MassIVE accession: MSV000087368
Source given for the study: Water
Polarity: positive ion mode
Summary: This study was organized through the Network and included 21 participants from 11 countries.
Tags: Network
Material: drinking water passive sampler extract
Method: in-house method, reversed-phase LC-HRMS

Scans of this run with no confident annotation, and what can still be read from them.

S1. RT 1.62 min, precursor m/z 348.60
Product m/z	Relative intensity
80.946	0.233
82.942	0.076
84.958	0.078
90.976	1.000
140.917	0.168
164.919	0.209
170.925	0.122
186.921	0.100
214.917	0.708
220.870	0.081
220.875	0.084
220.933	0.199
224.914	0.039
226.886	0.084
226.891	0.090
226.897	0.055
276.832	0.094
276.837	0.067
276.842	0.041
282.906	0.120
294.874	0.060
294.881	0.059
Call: Reads as inorganic or metal-containing ion. Estimated probability 0.80.

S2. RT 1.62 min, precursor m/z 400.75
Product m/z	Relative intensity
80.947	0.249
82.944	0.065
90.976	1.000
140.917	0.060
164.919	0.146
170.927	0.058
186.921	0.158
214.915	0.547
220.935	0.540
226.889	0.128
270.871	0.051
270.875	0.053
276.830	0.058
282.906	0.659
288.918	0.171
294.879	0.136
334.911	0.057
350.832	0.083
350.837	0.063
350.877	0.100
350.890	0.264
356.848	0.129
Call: Reads as inorganic or metal-containing ion. Estimated probability 0.80.

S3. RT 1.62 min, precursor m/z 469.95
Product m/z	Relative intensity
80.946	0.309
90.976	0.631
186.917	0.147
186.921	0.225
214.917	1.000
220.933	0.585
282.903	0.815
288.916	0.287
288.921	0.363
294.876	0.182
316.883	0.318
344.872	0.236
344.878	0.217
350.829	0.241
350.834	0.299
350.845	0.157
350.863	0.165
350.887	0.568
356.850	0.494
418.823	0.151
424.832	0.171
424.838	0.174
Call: Reads as inorganic or metal-containing ion. Estimated probability 0.80.

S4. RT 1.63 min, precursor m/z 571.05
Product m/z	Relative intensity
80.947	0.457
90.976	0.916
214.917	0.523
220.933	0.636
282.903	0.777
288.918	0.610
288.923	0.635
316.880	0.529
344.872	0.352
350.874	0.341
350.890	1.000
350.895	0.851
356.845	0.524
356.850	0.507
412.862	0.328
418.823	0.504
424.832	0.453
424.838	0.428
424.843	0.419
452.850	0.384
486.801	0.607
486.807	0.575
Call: Reads as inorganic or metal-containing ion. Estimated probability 0.80.

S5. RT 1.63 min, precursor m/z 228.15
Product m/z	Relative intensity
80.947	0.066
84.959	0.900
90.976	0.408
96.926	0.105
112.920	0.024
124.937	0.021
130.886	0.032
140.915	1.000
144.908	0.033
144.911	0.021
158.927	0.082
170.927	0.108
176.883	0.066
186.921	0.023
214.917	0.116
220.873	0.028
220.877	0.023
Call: Reads as inorganic or metal-containing ion. Estimated probability 0.80.

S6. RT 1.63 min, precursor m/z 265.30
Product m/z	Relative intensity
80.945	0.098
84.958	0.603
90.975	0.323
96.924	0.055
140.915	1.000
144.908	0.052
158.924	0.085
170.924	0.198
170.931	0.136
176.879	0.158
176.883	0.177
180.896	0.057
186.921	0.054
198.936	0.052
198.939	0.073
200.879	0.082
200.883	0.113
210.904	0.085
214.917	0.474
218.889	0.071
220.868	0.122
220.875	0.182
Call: Reads as inorganic or metal-containing ion. Estimated probability 0.80.

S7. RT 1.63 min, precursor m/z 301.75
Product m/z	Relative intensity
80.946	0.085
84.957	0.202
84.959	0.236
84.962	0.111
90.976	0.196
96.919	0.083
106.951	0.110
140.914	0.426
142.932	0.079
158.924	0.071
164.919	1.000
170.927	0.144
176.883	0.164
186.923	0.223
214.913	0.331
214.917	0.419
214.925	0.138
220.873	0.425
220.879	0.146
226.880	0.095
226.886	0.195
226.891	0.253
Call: Reads as inorganic or metal-containing ion. Estimated probability 0.80.

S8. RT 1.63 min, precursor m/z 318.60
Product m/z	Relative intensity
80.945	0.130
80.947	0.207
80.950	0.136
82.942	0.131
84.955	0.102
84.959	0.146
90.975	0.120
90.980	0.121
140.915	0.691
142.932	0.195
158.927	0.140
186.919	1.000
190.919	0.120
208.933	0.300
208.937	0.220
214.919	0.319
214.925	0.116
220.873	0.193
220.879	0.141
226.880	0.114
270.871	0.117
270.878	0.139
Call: Reads as inorganic or metal-containing ion. Estimated probability 0.80.
